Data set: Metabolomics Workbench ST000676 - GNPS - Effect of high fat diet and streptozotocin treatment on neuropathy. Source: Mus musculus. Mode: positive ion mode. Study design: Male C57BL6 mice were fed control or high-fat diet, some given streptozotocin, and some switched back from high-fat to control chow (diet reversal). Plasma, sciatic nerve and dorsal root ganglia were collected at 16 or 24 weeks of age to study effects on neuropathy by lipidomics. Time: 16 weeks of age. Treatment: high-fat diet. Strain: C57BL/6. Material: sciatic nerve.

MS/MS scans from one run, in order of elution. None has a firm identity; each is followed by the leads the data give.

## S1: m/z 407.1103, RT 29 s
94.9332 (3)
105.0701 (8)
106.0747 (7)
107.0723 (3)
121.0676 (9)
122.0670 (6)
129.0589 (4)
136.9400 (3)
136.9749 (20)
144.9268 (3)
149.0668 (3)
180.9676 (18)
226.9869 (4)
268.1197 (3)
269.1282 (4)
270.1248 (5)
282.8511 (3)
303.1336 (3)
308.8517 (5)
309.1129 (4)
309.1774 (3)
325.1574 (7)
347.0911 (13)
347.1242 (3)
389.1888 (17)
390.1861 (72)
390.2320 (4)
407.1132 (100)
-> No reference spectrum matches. No formula scored well. Mass differences fit C2H4O2 to 347.0911. Fragments with one fitting formula: 105.0701 C8H9+.

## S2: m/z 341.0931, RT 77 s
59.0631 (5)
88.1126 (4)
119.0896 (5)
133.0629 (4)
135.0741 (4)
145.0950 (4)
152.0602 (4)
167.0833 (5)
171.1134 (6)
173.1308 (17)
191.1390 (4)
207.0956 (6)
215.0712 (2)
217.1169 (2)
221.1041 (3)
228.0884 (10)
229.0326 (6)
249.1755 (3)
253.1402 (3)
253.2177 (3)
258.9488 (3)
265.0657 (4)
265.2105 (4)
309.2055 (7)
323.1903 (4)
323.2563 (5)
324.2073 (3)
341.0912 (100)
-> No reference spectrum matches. No formula scored well. Fragments with one fitting formula: 88.1126 C5H14N+.

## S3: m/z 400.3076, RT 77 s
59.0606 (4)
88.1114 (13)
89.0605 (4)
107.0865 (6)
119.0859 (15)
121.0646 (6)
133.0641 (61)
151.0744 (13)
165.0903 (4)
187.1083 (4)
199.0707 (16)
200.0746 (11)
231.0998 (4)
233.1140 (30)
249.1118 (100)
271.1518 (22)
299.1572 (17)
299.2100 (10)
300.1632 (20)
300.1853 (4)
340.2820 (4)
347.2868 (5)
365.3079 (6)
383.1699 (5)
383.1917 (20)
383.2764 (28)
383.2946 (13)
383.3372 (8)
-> Composition C22H42NO5+; not identified further.

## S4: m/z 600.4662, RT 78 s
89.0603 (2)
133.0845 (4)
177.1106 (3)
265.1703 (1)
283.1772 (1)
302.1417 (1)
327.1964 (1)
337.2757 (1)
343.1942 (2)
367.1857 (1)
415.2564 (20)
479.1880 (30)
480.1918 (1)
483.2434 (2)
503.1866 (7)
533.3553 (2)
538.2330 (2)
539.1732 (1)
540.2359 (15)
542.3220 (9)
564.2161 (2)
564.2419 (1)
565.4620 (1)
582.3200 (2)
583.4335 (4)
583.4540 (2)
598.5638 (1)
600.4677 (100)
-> Ion formula probably C30H66NO10+. This scan alone may not settle the call.

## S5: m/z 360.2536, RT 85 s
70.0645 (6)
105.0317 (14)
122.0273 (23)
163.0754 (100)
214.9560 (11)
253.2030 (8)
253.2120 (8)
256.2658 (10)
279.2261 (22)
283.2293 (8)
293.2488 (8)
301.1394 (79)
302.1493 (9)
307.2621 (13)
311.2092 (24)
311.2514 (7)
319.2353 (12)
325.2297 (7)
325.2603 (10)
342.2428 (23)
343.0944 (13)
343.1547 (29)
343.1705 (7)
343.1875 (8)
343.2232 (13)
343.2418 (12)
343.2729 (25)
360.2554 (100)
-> Ion formula probably C22H34NO3+.

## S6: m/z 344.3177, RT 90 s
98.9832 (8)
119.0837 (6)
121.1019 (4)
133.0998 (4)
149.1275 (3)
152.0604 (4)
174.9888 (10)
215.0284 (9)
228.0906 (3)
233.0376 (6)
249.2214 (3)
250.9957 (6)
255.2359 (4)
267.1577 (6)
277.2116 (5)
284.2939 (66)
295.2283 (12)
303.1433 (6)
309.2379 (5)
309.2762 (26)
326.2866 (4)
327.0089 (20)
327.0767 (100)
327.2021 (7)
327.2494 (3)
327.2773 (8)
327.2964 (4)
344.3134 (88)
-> C20H42NO3+; most likely C20H41NO3 as [M+H]+. No structure assigned.

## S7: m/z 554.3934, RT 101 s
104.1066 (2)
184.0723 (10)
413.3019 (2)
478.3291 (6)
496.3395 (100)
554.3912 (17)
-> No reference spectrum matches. Tentative formulas, best first: C33H52N3O4+ 0.12.

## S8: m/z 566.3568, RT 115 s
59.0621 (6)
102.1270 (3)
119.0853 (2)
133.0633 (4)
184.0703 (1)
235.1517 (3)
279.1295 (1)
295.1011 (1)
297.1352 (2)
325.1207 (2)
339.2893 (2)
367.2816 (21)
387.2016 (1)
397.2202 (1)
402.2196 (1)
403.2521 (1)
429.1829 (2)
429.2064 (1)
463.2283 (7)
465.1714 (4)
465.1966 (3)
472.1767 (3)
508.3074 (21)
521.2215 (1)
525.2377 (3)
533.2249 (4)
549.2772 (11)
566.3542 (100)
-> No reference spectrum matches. No formula scored well. Fragments with one fitting formula: 119.0853 C9H11+, 102.1270 C6H16N+.

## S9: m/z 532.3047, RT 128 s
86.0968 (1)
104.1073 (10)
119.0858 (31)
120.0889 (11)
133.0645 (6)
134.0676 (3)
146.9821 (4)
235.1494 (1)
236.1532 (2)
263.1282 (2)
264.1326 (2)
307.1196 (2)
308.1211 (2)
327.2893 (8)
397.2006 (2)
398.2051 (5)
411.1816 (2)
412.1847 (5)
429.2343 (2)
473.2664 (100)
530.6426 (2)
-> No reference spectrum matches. No formula scored well. Fragments with one fitting formula: 119.0858 C9H11+, 104.1073 C5H14NO+.

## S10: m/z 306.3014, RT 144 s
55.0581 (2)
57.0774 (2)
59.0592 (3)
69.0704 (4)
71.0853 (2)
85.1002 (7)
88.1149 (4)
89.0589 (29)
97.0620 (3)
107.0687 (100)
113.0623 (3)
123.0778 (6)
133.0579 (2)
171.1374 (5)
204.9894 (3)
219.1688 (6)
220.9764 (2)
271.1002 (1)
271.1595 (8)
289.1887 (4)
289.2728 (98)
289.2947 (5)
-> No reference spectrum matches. No formula scored well. Fragments with one fitting formula: 89.0589 C4H9O2+, 85.1002 C6H13+.

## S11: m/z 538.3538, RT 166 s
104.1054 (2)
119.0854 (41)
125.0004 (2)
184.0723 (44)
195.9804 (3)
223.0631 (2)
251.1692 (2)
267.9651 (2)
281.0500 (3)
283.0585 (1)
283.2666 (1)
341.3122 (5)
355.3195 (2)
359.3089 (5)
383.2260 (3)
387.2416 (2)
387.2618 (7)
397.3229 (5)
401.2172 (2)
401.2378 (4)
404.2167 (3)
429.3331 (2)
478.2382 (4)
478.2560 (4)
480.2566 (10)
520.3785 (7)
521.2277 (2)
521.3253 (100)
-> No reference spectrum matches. No formula scored well. Mass differences fit NH3 to 521.3253. Fragments with one fitting formula: 119.0854 C9H11+.

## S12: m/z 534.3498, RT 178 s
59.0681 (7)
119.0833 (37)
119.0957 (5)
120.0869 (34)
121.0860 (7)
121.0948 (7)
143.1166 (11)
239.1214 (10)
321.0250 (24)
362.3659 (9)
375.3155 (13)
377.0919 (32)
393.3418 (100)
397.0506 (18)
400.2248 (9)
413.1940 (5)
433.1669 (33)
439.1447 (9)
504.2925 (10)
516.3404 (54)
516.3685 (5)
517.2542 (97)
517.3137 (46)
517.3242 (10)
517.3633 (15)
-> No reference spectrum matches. No formula scored well. Mass differences fit NH3 to 517.3242, H2O to 516.3404. Fragments with one fitting formula: 121.0860 C5H13O3+.

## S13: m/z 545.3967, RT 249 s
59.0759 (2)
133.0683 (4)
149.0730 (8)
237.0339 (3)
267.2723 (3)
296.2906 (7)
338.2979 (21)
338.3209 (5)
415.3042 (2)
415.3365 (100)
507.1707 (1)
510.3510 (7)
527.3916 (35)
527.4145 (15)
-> C29H57N2O5S+; most likely C29H56N2O5S as [M+H]+. No structure assigned. Class: Fatty Acyls.
Structure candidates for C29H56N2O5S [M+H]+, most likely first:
  CCCCCCCCCCCCCCCCCC(=O)SCCNC(=O)CCNC(=O)C(O)C(C)(C)CO (in silico): 0.17
  none of these: 0.83

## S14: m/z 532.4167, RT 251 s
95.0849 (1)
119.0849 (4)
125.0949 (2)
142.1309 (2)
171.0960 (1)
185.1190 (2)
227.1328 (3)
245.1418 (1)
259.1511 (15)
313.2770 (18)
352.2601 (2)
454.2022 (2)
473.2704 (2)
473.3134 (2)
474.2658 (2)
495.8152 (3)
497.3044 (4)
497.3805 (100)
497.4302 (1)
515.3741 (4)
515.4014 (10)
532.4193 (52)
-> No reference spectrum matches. Tentative formulas, best first: C33H58NO2S+ 0.70. The first would be C33H57NO2S as [M+H]+. If C33H58NO2S+: peaks explained: 497.3805 C33H53OS+, 259.1511 C17H23S+, 119.0849 C9H11+. Mass differences fit H2O + NH3 to 497.3805.

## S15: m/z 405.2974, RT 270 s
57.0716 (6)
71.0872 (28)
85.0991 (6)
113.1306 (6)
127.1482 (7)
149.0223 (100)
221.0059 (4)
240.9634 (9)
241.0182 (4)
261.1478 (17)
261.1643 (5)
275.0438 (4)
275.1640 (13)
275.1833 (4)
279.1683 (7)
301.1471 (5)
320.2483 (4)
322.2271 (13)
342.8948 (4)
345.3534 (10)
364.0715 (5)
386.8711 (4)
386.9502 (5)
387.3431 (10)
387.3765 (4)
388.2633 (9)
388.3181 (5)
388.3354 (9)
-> Composition C25H41O4+; not identified further. This scan alone may not settle the call.
Structure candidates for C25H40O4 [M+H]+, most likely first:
  CC(C)CCCCCCOC(=O)c1ccccc1C(=O)OCCCCCC(C)C: 0.06
  2-(15-methylhexadecoxycarbonyl)benzoic acid, CC(C)CCCCCCCCCCCCCCOC(=O)c1ccccc1C(=O)O: 0.06
  2-(14-methylhexadecoxycarbonyl)benzoic acid, CCC(C)CCCCCCCCCCCCCOC(=O)c1ccccc1C(=O)O: 0.05
  none of these: 0.83
Annotated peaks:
  m/z 127.1482 C9H19+
  m/z 149.0223 C8H5O3+
  m/z 261.1478 C16H21O3+
  m/z 275.1640 C17H23O3+
  m/z 322.2271 C23H30O+•
